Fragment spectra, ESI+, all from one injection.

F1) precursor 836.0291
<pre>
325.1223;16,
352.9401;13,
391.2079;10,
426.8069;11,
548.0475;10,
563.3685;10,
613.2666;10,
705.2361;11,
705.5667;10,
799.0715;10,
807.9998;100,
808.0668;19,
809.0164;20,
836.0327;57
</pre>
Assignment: Neutral losses: HCN to 809.0164, C2H4 to 807.9998. Formula: undetermined. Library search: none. Retention 479 s.

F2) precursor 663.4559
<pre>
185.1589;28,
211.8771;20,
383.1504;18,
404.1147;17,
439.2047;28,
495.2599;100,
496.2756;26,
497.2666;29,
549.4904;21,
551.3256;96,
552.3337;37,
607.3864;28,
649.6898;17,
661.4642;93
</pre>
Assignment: Ion formula probably C42H64O4P+. Much of the strong signal is not assigned to this ion. Retention 595 s.

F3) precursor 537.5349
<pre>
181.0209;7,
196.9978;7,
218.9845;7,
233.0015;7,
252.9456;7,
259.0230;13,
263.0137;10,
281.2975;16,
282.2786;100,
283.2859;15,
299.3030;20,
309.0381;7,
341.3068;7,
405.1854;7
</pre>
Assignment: Likely formula C34H68N2O2 ([M+H]+, ion C34H69N2O2+). Class: Fatty Acyls. Estimated probability 0.81. Retention 549 s.
Chance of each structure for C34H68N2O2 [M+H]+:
  N-[2-(hexadecanoylamino)ethyl]hexadecanamide, CCCCCCCCCCCCCCCC(=O)NCCNC(=O)CCCCCCCCCCCCCCC (0.38)
  2-hexyl-N-[2-(2-hexyldecanoylamino)ethyl]decanamide, CCCCCCCCC(CCCCCC)C(=O)NCCNC(=O)C(CCCCCC)CCCCCCCC (0.05)
  other (0.57)
Annotated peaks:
  282.2786 C18H36NO+

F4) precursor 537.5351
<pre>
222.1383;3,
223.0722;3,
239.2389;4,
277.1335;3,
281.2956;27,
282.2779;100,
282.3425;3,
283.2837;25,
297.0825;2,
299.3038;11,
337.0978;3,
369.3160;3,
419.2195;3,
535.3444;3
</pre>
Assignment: Likely formula C34H68N2O2 ([M+H]+, ion C34H69N2O2+). This scan alone may not settle the call. Estimated probability 0.76. Retention 552 s.
Chance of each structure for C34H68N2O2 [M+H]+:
  N-[2-(hexadecanoylamino)ethyl]hexadecanamide, CCCCCCCCCCCCCCCC(=O)NCCNC(=O)CCCCCCCCCCCCCCC (0.31)
  2-hexyl-N-[2-(2-hexyldecanoylamino)ethyl]decanamide, CCCCCCCCC(CCCCCC)C(=O)NCCNC(=O)C(CCCCCC)CCCCCCCC (0.04)
  other (0.65)
Annotated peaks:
  281.2956 C18H37N2+
  282.2779 C18H36NO+

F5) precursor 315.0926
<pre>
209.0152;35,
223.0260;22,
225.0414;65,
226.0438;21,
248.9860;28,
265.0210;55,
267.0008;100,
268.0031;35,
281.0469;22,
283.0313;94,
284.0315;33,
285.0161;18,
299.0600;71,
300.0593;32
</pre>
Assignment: Reads as siloxane background ion. Estimated probability 0.95. Retention 483 s.

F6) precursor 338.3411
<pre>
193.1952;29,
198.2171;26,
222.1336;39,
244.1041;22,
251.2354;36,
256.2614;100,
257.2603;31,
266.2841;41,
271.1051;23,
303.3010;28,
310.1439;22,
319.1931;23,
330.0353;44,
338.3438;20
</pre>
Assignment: The ion is C22H44NO+. This scan alone may not settle the call. Retention 553 s.

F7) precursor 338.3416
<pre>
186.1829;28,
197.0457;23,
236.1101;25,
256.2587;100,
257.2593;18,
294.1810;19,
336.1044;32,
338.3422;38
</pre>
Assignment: The ion is C22H44NO+. This scan alone may not settle the call. Much of the strong signal is not assigned to this ion. Retention 591 s.

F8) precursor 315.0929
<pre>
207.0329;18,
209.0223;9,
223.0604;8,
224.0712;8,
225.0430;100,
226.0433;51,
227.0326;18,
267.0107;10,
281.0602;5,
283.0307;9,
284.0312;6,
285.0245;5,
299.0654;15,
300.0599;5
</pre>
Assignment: Reads as siloxane background ion. Estimated probability 0.95. Retention 372 s.

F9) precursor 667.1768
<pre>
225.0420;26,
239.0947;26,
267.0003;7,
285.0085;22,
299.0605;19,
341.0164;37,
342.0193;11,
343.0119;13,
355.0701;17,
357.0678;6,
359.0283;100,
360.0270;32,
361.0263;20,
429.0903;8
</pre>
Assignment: Reads as siloxane background ion. Estimated probability 0.95. Retention 575 s.

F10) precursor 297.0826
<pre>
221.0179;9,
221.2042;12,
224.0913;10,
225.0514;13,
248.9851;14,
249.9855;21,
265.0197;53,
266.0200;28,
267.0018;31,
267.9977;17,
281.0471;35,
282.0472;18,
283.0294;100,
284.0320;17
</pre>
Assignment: Reads as siloxane background ion. This scan alone may not settle the call. Estimated probability 0.93. Retention 424 s.

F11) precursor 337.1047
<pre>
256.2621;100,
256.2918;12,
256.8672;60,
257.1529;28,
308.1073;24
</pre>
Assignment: Ion formula probably C20H17O5+. Possibly formed in the source. Much of the strong signal is not assigned to this ion. Retention 518 s.

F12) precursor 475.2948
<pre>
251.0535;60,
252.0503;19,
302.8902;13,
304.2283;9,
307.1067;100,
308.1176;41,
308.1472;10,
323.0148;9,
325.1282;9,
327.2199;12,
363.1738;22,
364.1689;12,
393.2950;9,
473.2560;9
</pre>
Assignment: Ion formula probably C28H44O4P+. This scan alone may not settle the call. Retention 474 s.

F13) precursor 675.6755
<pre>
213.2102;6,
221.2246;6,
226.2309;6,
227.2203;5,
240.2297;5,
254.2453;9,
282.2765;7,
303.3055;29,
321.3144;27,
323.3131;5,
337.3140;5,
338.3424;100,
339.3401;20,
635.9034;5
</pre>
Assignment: Ion formula probably C44H87N2O2+. Estimated probability 0.82. Retention 556 s.
Annotated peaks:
  303.3055 C22H39+
  321.3144 C22H41O+
  338.3424 C22H44NO+

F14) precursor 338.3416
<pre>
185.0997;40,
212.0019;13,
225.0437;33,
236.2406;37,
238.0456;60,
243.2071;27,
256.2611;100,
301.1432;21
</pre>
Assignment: The ion is C22H44NO+. This scan alone may not settle the call. Much of the strong signal is not assigned to this ion. Retention 595 s.

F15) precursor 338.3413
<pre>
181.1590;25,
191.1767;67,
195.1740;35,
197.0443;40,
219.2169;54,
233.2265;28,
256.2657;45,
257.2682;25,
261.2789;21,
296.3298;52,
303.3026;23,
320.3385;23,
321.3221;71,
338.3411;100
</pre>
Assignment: Ion formula probably C22H44NO+. Much of the strong signal is not assigned to this ion. Retention 554 s.

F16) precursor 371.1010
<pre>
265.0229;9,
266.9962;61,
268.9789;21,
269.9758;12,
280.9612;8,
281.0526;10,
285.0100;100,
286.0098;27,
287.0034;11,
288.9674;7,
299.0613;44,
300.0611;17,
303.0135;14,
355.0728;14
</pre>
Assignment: Reads as siloxane background ion. Estimated probability 0.95. Retention 545 s.

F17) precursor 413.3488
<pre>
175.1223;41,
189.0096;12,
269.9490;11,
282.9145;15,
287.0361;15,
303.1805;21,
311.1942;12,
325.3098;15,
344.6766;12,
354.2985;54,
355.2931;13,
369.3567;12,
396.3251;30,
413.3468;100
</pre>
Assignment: [M+H]+ of C22H44N4O3; a weak lead is C16:0 N-Acyl Arginine, CCCCCCCCCCCCCCCC(=O)NC(CCCN=C(N)N)C(=O)O or something close to it. Retention 383 s.

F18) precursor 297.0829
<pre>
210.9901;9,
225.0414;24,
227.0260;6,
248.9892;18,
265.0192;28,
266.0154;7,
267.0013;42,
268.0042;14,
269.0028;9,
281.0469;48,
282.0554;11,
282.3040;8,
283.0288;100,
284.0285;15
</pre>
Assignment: Reads as siloxane background ion. This scan alone may not settle the call. Estimated probability 0.93. Retention 370 s.

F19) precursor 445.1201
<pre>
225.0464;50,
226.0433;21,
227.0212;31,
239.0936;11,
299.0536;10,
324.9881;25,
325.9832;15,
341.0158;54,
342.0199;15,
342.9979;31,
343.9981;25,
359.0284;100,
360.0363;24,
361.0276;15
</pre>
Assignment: Reads as siloxane background ion. Estimated probability 0.95. Retention 575 s.

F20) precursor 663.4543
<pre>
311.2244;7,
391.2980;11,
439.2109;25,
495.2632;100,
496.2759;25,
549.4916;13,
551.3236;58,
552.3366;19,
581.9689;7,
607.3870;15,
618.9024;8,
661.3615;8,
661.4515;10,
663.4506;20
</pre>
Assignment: [M+H]+ of C42H63O4P; a weak lead is Tris(2,4-di-tert-butylphenyl)phosphate, CC(C)(C)c1ccc(OP(=O)(Oc2ccc(C(C)(C)C)cc2C(C)(C)C)Oc2ccc(C(C)(C)C)cc2C(C)(C)C)c(C(C)(C)C)c1 or something close to it. Retention 589 s.

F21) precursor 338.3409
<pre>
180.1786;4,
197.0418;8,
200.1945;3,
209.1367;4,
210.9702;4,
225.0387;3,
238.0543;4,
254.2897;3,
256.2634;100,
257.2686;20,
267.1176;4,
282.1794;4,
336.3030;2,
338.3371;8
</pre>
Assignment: Ion formula probably C22H44NO+. Estimated probability 0.80. Retention 548 s.
Chance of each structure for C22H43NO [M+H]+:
  N-cyclohexylhexadecanamide, CCCCCCCCCCCCCCCC(=O)NC1CCCCC1 (0.24)
  other (0.76)
Annotated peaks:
  256.2634 C16H34NO+ (C6H10 lost)

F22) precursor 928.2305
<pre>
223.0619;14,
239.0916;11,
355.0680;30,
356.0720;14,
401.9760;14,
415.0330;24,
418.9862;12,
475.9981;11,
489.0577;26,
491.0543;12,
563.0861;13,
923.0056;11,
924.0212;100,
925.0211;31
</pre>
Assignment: Reads as siloxane background ion. This scan alone may not settle the call. Estimated probability 0.93. Retention 564 s.

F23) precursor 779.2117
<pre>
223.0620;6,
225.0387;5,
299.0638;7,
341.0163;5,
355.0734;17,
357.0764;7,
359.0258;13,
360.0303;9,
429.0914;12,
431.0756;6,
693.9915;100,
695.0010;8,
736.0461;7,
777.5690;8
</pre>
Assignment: Reads as siloxane background ion. This scan alone may not settle the call. Estimated probability 0.93. Retention 563 s.

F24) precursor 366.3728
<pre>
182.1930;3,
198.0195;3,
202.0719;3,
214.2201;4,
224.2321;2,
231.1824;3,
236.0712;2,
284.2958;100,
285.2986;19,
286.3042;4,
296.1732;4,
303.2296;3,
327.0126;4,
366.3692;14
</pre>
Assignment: Likely N-cyclohexyloctadecanamide, CCCCCCCCCCCCCCCCCC(=O)NC1CCCCC1 or a close isomer (C24H47NO, [M+H]+). This scan alone may not settle the call. Estimated probability 0.73. Retention 580 s.
Chance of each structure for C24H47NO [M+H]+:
  N-cyclohexyloctadecanamide, CCCCCCCCCCCCCCCCCC(=O)NC1CCCCC1 (0.73)
  other (0.27)
Annotated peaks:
  284.2958 C18H38NO+ (C6H10 lost)
  366.3692 C24H48NO+ precursor

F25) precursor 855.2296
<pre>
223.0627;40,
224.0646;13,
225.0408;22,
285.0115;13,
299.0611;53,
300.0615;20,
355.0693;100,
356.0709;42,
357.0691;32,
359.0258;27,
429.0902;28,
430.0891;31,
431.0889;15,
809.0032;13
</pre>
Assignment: Reads as siloxane background ion. Estimated probability 0.95. Retention 582 s.

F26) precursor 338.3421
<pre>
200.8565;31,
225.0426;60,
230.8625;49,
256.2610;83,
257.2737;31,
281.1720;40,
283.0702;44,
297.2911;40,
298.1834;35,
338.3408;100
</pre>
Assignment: The ion is C22H44NO+. This scan alone may not settle the call. Much of the strong signal is not assigned to this ion. Retention 592 s.

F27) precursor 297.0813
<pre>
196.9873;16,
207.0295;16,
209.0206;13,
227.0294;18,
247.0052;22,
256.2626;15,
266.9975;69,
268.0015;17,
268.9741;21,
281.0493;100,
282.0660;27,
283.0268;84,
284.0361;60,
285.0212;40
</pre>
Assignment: Reads as siloxane background ion. This scan alone may not settle the call. Estimated probability 0.93. Retention 470 s.

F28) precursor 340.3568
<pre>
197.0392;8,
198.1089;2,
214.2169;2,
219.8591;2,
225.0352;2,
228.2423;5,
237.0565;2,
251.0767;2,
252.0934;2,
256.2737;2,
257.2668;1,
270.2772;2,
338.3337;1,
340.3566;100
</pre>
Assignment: The ion is C22H46NO+. This scan alone may not settle the call. Retention 586 s.

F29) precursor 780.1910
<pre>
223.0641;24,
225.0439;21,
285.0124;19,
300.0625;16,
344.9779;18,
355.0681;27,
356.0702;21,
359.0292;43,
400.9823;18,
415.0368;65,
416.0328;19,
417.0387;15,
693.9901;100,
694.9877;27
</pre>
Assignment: Reads as siloxane background ion. Estimated probability 0.95. Retention 519 s.

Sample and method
Mass spectrometer: maXis
Run type: blank
Method: C18 reversed phase, ESI, maXis Q-TOF
Dataset: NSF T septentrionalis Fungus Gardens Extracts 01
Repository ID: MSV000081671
